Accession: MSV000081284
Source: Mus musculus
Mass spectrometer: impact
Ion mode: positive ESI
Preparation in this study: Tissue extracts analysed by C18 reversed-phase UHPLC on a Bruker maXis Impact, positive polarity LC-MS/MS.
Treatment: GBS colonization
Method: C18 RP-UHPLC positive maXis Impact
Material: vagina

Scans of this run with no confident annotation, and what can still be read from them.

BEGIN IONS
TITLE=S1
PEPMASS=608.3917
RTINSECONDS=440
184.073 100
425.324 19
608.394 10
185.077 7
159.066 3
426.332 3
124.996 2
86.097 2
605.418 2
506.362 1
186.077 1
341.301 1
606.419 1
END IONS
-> A weak lead: PC 22:1;O, C30H58NO9P, [M+H]+. Confidence 0.60.
Peaks: 608.394 = C30H59NO9P+ (precursor) | 425.324 = C25H45O5+ | 184.073 = C5H15NO4P+

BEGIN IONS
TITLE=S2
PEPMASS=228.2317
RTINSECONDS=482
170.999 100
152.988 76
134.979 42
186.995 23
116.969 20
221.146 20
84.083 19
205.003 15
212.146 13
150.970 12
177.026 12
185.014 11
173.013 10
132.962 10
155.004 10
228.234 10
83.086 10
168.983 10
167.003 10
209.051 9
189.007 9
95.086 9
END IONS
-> Tentative composition C14H30NO+. The call may need more than this one scan. Some main peaks are unassigned, so the spectrum may be mixed.

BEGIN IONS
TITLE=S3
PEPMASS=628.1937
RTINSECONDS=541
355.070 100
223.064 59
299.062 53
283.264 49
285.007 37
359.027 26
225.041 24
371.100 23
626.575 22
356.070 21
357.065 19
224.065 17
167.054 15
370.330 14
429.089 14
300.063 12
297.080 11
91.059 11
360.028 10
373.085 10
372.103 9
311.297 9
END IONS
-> Likely siloxane background ion. Confidence 0.95.

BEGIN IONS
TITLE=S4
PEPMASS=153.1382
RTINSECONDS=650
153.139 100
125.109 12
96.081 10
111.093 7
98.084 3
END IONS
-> Ion formula C9H17N2+; adduct and structure open. Class: Azepanes. Confidence 1.00.
Peaks: 153.139 = C9H17N2+ (precursor) | 111.093 = C6H11N2+ (loss of C3H6) | 96.081 = C6H10N+ (loss of C3H7N)

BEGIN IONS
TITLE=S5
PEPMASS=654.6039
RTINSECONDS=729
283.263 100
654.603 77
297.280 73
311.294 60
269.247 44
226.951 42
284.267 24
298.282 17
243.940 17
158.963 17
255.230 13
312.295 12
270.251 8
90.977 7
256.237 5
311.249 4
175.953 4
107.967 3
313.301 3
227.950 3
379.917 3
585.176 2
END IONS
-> Tentative composition C40H80NO5+. This scan alone may not settle the call. Confidence 0.72.
Peaks: 654.603 = C40H80NO5+ (precursor) | 311.294 = C20H39O2+ | 297.280 = C19H37O2+ | 283.263 = C18H35O2+ | 269.247 = C17H33O2+ | 255.230 = C16H31O2+
